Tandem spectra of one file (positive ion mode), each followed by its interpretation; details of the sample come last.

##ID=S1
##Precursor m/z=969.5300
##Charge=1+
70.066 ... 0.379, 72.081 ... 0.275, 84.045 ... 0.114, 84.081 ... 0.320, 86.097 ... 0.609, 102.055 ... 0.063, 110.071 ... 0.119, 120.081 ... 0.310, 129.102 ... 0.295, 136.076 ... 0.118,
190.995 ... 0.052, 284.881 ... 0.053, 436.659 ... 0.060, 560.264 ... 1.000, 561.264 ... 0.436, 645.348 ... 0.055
Low-mass fragments fit 120.081 C8H10N+, 86.097 C5H12N+, 84.081 C5H10N+, 72.081 C4H10N+, 70.066 C4H8N+. Often a marker: 120.081 (phenylalanine immonium), 86.097 (leucine or isoleucine immonium), 84.081 (lysine or pipecolate immonium); isomers are possible. No formula scored well. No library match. Eluted at 302 s.

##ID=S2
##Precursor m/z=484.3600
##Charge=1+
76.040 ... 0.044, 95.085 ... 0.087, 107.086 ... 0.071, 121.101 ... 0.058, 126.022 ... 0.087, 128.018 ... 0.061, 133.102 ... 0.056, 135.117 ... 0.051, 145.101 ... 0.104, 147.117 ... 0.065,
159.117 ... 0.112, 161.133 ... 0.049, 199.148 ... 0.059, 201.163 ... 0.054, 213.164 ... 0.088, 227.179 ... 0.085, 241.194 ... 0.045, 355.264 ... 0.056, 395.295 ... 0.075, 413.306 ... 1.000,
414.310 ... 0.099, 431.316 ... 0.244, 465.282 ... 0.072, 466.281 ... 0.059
Low-mass fragments fit 159.117 C12H15+, 147.117 C11H15+, 145.101 C11H13+, 107.086 C8H11+, 95.085 C7H11+. No formula scored well. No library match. Eluted at 297 s.

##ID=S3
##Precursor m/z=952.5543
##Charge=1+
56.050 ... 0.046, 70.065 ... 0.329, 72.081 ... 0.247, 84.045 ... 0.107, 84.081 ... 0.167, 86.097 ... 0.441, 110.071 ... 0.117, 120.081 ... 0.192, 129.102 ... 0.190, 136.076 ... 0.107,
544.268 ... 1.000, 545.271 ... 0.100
Low-mass fragments fit 120.081 C8H10N+, 86.097 C5H12N+, 84.081 C5H10N+, 72.081 C4H10N+, 70.065 C4H8N+. Often a marker: 120.081 (phenylalanine immonium), 86.097 (leucine or isoleucine immonium), 84.081 (lysine or pipecolate immonium); isomers are possible. No formula scored well. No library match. Eluted at 301 s.

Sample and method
Source: Mus musculus
Instrument: Q Exactive
Run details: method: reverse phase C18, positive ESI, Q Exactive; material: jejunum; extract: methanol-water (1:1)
Study: ABX 3D Mouse Plates 1-16
